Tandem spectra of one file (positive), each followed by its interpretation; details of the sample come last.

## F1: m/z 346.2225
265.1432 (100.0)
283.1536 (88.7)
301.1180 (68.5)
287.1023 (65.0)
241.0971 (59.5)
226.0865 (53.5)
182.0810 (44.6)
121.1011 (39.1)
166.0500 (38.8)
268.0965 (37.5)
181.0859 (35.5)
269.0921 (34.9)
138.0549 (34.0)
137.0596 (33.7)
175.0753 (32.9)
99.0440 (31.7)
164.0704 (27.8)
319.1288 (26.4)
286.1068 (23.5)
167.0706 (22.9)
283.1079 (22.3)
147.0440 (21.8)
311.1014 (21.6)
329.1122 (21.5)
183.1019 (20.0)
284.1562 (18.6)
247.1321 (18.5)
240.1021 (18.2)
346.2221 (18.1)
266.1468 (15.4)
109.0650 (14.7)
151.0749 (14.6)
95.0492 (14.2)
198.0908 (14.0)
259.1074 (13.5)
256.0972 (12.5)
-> Tentative composition C17H32NO6+. A better scan would help confirm this. Observed at 1.8 min.
Fragment ions: m/z 95.0492 C6H7O+; m/z 99.0440 C5H7O2+; m/z 109.0650 C7H9O+; m/z 121.1011 C9H13+; m/z 137.0596 C8H9O2+; m/z 147.0440 C9H7O2+; m/z 151.0749 C9H11O2+; m/z 164.0704 C9H10NO2+; m/z 166.0500 C8H8NO3+; m/z 167.0706 C9H11O3+; m/z 175.0753 C11H11O2+; m/z 181.0859 C10H13O3+; m/z 182.0810 C9H12NO3+; m/z 183.1019 C10H15O3+; m/z 247.1321 C15H19O3+; m/z 265.1432 C15H21O4+; m/z 283.1536 C15H23O5+; m/z 346.2221 C17H32NO6+ precursor

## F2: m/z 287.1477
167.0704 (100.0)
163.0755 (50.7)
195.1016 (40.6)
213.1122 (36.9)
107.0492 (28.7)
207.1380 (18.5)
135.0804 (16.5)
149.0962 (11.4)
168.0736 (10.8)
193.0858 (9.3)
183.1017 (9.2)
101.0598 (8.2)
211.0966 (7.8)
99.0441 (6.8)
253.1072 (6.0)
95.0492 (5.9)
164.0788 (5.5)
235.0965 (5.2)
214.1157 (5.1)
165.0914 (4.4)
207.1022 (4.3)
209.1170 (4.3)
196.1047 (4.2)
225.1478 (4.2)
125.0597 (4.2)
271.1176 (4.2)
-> C14H23O6+; most likely C14H22O6 as [M+H]+. No structure assigned. Observed at 1.8 min.
Structure candidates for C14H22O6 [M+H]+, most likely first: COc1cc(CCCO)cc(OC)c1OC(CO)CO 14%; not listed 86%
Fragment ions: m/z 95.0492 C6H7O+; m/z 99.0441 C5H7O2+; m/z 101.0598 C5H9O2+; m/z 107.0492 C7H7O+; m/z 125.0597 C7H9O2+; m/z 135.0804 C9H11O+; m/z 149.0962 C10H13O+; m/z 165.0914 C10H13O2+; m/z 167.0704 C9H11O3+; m/z 183.1017 C10H15O3+; m/z 193.0858 C11H13O3+; m/z 195.1016 C11H15O3+; m/z 207.1022 C12H15O3+; m/z 207.1380 C13H19O2+; m/z 209.1170 C12H17O3+; m/z 211.0966 C11H15O4+; m/z 213.1122 C11H17O4+; m/z 225.1478 C13H21O3+; m/z 235.0965 C13H15O4+; m/z 253.1072 C13H17O5+; m/z 271.1176 C13H19O6+

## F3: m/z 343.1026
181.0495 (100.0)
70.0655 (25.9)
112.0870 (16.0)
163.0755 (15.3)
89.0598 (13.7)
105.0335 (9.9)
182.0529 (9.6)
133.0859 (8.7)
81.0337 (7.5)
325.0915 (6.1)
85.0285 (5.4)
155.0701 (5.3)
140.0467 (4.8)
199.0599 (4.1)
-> Neutral losses: C6H10O5 to 181.0495. Fragments with one fitting formula: 89.0598 C4H9O2+, 85.0285 C4H5O2+, 70.0655 C4H8N+. Candidate ion formulas, none certain: C16H15N4O5+ (89% of fragment height). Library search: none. Observed at 1.8 min.

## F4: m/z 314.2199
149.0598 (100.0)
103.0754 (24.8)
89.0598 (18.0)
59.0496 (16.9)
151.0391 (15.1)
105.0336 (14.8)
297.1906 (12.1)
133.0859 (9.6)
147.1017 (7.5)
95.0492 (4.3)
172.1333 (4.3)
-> [M+NH4]+ of C13H28O7; best candidate, uncertain: hexaethylene glycol monomethyl ether, COCCOCCOCCOCCOCCOCCO. Observed at 1.8 min.
Structure candidates for C13H28O7 [M+NH4]+, most likely first: hexaethylene glycol monomethyl ether, COCCOCCOCCOCCOCCOCCO 70%; not listed 30%
Fragment ions: m/z 59.0496 C3H7O+; m/z 89.0598 C4H9O2+; m/z 95.0492 C6H7O+; m/z 103.0754 C5H11O2+; m/z 105.0336 C7H5O+; m/z 133.0859 C6H13O3+; m/z 147.1017 C7H15O3+; m/z 149.0598 C9H9O2+; m/z 172.1333 C9H18NO2+; m/z 297.1906 C13H29O7+

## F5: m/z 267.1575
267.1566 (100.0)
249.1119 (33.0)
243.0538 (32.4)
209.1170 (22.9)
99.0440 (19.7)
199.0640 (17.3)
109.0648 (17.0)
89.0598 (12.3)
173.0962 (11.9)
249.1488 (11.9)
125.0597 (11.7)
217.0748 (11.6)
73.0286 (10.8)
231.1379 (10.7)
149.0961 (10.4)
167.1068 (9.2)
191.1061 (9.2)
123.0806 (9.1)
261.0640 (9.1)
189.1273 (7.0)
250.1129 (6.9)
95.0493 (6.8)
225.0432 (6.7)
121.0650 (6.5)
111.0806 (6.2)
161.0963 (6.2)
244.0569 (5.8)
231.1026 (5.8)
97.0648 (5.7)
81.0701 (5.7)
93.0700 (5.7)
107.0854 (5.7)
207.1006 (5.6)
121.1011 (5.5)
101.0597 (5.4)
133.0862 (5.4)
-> Neutral losses: 2 H2O to 231.1379, C6H10O4 to 121.1011. Fragments with one fitting formula: 121.1011 C9H13+, 107.0854 C8H11+, 93.0700 C7H9+, 89.0598 C4H9O2+, 81.0701 C6H9+, 73.0286 C3H5O2+. No formula scored well. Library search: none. Observed at 1.9 min.

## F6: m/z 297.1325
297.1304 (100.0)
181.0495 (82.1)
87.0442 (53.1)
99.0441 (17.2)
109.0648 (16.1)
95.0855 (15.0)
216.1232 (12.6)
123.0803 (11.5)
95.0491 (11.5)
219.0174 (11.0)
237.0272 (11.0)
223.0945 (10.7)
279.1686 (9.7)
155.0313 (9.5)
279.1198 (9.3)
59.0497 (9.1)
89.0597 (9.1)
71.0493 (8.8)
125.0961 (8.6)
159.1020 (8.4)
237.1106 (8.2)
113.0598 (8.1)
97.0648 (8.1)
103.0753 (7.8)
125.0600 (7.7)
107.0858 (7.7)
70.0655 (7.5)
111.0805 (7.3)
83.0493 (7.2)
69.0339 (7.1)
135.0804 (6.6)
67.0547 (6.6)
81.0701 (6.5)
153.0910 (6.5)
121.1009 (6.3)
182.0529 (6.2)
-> Tentative composition C13H22NaO6+. A better scan would help confirm this. Observed at 1.9 min.
Fragment ions: m/z 59.0497 C3H7O+; m/z 67.0547 C5H7+; m/z 69.0339 C4H5O+; m/z 71.0493 C4H7O+; m/z 81.0701 C6H9+; m/z 83.0493 C5H7O+; m/z 87.0442 C4H7O2+; m/z 89.0597 C4H9O2+; m/z 95.0491 C6H7O+; m/z 95.0855 C7H11+; m/z 97.0648 C6H9O+; m/z 99.0441 C5H7O2+; m/z 103.0753 C5H11O2+; m/z 107.0858 C8H11+; m/z 109.0648 C7H9O+; m/z 111.0805 C7H11O+; m/z 113.0598 C6H9O2+; m/z 121.1009 C9H13+; m/z 123.0803 C8H11O+; m/z 125.0600 C7H9O2+; m/z 125.0961 C8H13O+; m/z 135.0804 C9H11O+; m/z 153.0910 C9H13O2+; m/z 155.0313 C5H8NaO4+; m/z 159.1020 C8H15O3+; m/z 223.0945 C10H16NaO4+; m/z 237.1106 C11H18NaO4+; m/z 279.1198 C13H20NaO5+; m/z 297.1304 C13H22NaO6+ precursor

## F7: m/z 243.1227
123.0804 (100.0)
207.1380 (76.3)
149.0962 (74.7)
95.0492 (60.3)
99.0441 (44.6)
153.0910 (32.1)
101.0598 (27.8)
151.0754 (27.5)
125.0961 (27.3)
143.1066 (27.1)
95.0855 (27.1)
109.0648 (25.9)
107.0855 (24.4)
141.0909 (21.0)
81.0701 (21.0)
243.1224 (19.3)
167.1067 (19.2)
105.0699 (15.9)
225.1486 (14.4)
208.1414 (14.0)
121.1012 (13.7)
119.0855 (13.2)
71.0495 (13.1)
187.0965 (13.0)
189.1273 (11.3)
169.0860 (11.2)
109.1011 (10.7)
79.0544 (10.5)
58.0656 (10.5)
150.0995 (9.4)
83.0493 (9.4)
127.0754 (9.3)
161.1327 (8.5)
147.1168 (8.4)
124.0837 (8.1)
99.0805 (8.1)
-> C12H19O5+; most likely C12H18O5 as [M+H]+. No structure assigned. Observed at 1.9 min.
Fragment ions: m/z 71.0495 C4H7O+; m/z 79.0544 C6H7+; m/z 81.0701 C6H9+; m/z 83.0493 C5H7O+; m/z 95.0492 C6H7O+; m/z 95.0855 C7H11+; m/z 99.0441 C5H7O2+; m/z 99.0805 C6H11O+; m/z 101.0598 C5H9O2+; m/z 105.0699 C8H9+; m/z 107.0855 C8H11+; m/z 109.0648 C7H9O+; m/z 109.1011 C8H13+; m/z 119.0855 C9H11+; m/z 121.1012 C9H13+; m/z 123.0804 C8H11O+; m/z 125.0961 C8H13O+; m/z 127.0754 C7H11O2+; m/z 141.0909 C8H13O2+; m/z 143.1066 C8H15O2+; m/z 147.1168 C11H15+; m/z 149.0962 C10H13O+; m/z 151.0754 C9H11O2+; m/z 153.0910 C9H13O2+; m/z 167.1067 C10H15O2+; m/z 169.0860 C9H13O3+; m/z 187.0965 C9H15O4+; m/z 243.1224 C12H19O5+ precursor

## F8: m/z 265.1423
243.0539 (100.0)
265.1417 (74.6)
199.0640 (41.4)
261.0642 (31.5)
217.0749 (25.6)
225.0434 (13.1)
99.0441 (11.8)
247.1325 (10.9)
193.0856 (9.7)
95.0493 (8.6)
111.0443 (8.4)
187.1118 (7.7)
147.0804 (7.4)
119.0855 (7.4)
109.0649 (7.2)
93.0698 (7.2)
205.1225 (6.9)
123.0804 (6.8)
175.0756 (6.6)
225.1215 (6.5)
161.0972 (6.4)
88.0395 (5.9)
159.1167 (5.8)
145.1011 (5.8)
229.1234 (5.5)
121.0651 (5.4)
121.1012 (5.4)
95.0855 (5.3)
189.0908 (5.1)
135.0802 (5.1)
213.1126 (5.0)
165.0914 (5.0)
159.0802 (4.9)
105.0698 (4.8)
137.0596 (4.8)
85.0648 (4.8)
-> Ion formula C15H21O4+; adduct and structure open. A better scan would help confirm this. Some main peaks are unassigned, so the spectrum may be mixed. Observed at 1.9 min.

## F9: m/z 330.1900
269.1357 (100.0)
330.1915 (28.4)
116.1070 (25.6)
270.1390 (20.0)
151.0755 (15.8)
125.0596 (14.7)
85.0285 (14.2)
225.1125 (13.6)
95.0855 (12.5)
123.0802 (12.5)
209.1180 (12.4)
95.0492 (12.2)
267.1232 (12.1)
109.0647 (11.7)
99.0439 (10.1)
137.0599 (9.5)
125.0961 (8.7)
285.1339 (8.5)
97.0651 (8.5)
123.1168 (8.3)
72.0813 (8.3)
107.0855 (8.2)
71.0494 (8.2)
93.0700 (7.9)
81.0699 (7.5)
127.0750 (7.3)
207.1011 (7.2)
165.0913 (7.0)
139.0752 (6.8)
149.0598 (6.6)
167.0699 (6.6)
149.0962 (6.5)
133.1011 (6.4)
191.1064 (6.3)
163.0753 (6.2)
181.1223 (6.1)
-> Tentative composition C16H28NO6+. Observed at 1.9 min.
Fragment ions: m/z 71.0494 C4H7O+; m/z 72.0813 C4H10N+; m/z 81.0699 C6H9+; m/z 85.0285 C4H5O2+; m/z 93.0700 C7H9+; m/z 95.0492 C6H7O+; m/z 95.0855 C7H11+; m/z 97.0651 C6H9O+; m/z 99.0439 C5H7O2+; m/z 107.0855 C8H11+; m/z 109.0647 C7H9O+; m/z 116.1070 C6H14NO+; m/z 123.0802 C8H11O+; m/z 123.1168 C9H15+; m/z 125.0596 C7H9O2+; m/z 125.0961 C8H13O+; m/z 127.0750 C7H11O2+; m/z 133.1011 C10H13+; m/z 137.0599 C8H9O2+; m/z 139.0752 C8H11O2+; m/z 149.0598 C9H9O2+; m/z 149.0962 C10H13O+; m/z 151.0755 C9H11O2+; m/z 163.0753 C10H11O2+; m/z 165.0913 C10H13O2+; m/z 167.0699 C9H11O3+; m/z 181.1223 C11H17O2+; m/z 209.1180 C12H17O3+; m/z 225.1125 C12H17O4+; m/z 267.1232 C14H19O5+; m/z 285.1339 C14H21O6+; m/z 330.1915 C16H28NO6+ precursor

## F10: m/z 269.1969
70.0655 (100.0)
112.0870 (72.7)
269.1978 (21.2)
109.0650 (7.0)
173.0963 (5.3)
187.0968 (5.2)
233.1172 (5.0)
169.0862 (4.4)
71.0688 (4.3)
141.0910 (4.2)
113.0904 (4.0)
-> Tentative composition C13H25N4O2+. Observed at 1.9 min.
Fragment ions: m/z 70.0655 C4H8N+; m/z 109.0650 C7H9O+; m/z 112.0870 C5H10N3+; m/z 141.0910 C8H13O2+; m/z 269.1978 C13H25N4O2+ precursor

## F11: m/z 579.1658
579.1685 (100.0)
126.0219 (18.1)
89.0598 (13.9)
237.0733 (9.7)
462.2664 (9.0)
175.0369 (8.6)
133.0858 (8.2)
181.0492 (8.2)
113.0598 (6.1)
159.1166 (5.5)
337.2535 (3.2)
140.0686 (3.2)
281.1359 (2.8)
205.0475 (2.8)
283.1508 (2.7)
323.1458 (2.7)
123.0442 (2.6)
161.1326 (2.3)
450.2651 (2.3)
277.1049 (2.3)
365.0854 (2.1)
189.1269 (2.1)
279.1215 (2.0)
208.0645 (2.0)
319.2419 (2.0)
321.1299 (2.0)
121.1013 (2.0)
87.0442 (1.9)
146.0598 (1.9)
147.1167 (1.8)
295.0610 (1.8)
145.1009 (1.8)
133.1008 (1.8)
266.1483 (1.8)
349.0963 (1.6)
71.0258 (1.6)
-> C25H32NaO14+; most likely C25H32O14 as [M+Na]+. No structure assigned. A better scan would help confirm this. Observed at 1.9 min.
Fragment ions: m/z 87.0442 C4H7O2+; m/z 89.0598 C4H9O2+; m/z 113.0598 C6H9O2+; m/z 121.1013 C9H13+; m/z 123.0442 C7H7O2+; m/z 133.0858 C6H13O3+; m/z 133.1008 C10H13+; m/z 145.1009 C11H13+; m/z 147.1167 C11H15+; m/z 159.1166 C12H15+; m/z 161.1326 C12H17+; m/z 175.0369 C8H8NaO3+; m/z 181.0492 C9H9O4+; m/z 189.1269 C13H17O+; m/z 205.0475 C9H10NaO4+; m/z 237.0733 C10H14NaO5+; m/z 277.1049 C13H18NaO5+; m/z 281.1359 C13H22NaO5+; m/z 283.1508 C13H24NaO5+; m/z 295.0610 C17H11O5+; m/z 321.1299 C15H22NaO6+; m/z 323.1458 C15H24NaO6+; m/z 349.0963 C10H21O13+; m/z 579.1685 C25H32NaO14+ precursor

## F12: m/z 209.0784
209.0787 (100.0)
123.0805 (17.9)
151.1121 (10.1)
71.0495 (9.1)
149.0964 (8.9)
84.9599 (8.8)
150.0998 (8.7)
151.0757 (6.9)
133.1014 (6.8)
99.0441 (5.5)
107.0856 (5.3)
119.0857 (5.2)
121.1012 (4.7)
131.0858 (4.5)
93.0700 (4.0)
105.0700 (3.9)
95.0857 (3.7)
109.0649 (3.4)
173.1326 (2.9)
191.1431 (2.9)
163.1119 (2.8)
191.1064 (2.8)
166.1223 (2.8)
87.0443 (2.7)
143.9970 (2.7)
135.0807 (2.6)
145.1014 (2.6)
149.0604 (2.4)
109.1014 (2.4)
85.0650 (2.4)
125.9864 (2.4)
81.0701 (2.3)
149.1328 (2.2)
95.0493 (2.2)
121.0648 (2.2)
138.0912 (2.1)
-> Fragments with one fitting formula: 109.1014 C8H13+, 107.0856 C8H11+, 95.0857 C7H11+, 93.0700 C7H9+, 87.0443 C4H7O2+, 81.0701 C6H9+. No formula scored well. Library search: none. Observed at 1.9 min.

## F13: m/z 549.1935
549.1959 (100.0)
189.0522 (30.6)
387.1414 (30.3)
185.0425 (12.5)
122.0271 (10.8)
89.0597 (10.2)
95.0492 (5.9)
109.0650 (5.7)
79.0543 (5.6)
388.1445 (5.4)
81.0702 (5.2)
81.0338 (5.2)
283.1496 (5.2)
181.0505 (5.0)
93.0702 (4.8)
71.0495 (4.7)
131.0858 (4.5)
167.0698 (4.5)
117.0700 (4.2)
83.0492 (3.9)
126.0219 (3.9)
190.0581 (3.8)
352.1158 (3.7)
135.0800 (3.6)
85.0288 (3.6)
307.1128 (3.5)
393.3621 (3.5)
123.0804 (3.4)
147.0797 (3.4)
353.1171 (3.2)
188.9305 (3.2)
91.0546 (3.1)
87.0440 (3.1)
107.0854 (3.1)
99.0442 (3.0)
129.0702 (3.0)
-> Tentative composition C25H34NaO12+. Observed at 1.9 min.
Fragment ions: m/z 71.0495 C4H7O+; m/z 79.0543 C6H7+; m/z 81.0338 C5H5O+; m/z 81.0702 C6H9+; m/z 83.0492 C5H7O+; m/z 85.0288 C4H5O2+; m/z 87.0440 C4H7O2+; m/z 89.0597 C4H9O2+; m/z 91.0546 C7H7+; m/z 93.0702 C7H9+; m/z 95.0492 C6H7O+; m/z 99.0442 C5H7O2+; m/z 107.0854 C8H11+; m/z 109.0650 C7H9O+; m/z 117.0700 C9H9+; m/z 123.0804 C8H11O+; m/z 129.0702 C10H9+; m/z 131.0858 C10H11+; m/z 135.0800 C9H11O+; m/z 147.0797 C10H11O+; m/z 167.0698 C9H11O3+; m/z 181.0505 C9H9O4+; m/z 185.0425 C6H10NaO5+; m/z 189.0522 C9H10NaO3+; m/z 352.1158 C17H20O8+•; m/z 387.1414 C19H24NaO7+; m/z 549.1959 C25H34NaO12+ precursor

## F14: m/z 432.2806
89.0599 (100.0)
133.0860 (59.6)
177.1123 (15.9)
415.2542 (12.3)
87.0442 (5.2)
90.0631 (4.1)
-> Likely Nonaethylene glycol, OCCOCCOCCOCCOCCOCCOCCOCCOCCO (C18H38O10, [M+NH4]+). Likely class: Organooxygen compounds. Observed at 1.9 min.
Structure candidates for C18H38O10 [M+NH4]+, most likely first: Nonaethylene glycol, OCCOCCOCCOCCOCCOCCOCCOCCOCCO 88%; not listed 12%
Fragment ions: m/z 87.0442 C4H7O2+; m/z 89.0599 C4H9O2+ (*CCOCCO); m/z 133.0860 C6H13O3+ (*CCOCCOCCO); m/z 177.1123 C8H17O4+ (*CCOCCOCCOCCO); m/z 415.2542 C18H39O10+

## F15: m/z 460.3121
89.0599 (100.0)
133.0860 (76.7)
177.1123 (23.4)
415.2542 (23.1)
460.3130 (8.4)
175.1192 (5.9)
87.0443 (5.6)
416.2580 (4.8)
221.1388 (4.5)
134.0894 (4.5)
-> [M+NH4]+ of C20H42O10; best candidate, uncertain: PEG-10EO, CCOCCOCCOCCOCCOCCOCCOCCOCCOCCO. Likely class: Organooxygen compounds. Observed at 1.9 min.
Structure candidates for C20H42O10 [M+NH4]+, most likely first: PEG-10EO, CCOCCOCCOCCOCCOCCOCCOCCOCCOCCO 55%; not listed 45%
Fragment ions: m/z 87.0443 C4H7O2+; m/z 89.0599 C4H9O2+; m/z 133.0860 C6H13O3+; m/z 177.1123 C8H17O4+; m/z 221.1388 C10H21O5+; m/z 415.2542 C18H39O10+; m/z 460.3130 C20H46NO10+ precursor

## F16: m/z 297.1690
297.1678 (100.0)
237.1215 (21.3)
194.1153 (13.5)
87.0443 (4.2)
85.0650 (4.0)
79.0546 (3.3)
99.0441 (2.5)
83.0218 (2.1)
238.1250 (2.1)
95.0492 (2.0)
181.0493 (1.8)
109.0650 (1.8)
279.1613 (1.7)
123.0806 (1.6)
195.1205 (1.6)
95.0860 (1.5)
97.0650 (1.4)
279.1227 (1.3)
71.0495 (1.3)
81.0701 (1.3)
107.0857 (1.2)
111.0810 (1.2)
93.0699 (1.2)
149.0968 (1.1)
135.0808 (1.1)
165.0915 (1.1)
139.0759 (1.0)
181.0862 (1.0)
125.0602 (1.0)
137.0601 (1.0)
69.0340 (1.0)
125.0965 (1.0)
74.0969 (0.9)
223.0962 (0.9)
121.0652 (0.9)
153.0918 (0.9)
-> Tentative composition C14H26NaO5+. Observed at 1.9 min.
Fragment ions: m/z 69.0340 C4H5O+; m/z 71.0495 C4H7O+; m/z 79.0546 C6H7+; m/z 81.0701 C6H9+; m/z 85.0650 C5H9O+; m/z 87.0443 C4H7O2+; m/z 93.0699 C7H9+; m/z 95.0492 C6H7O+; m/z 95.0860 C7H11+; m/z 97.0650 C6H9O+; m/z 99.0441 C5H7O2+; m/z 107.0857 C8H11+; m/z 109.0650 C7H9O+; m/z 111.0810 C7H11O+; m/z 121.0652 C8H9O+; m/z 123.0806 C8H11O+; m/z 125.0602 C7H9O2+; m/z 125.0965 C8H13O+; m/z 135.0808 C9H11O+; m/z 137.0601 C8H9O2+; m/z 139.0759 C8H11O2+; m/z 149.0968 C10H13O+; m/z 153.0918 C9H13O2+; m/z 297.1678 C14H26NaO5+ precursor

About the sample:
Sample origin: Homo sapiens
Mass spectrometer: Q Exactive
Run details: time: day 4; extract: ethanol-water (9:1); method: C18 reverse phase, positive ESI, Q Exactive; material: feces
Repository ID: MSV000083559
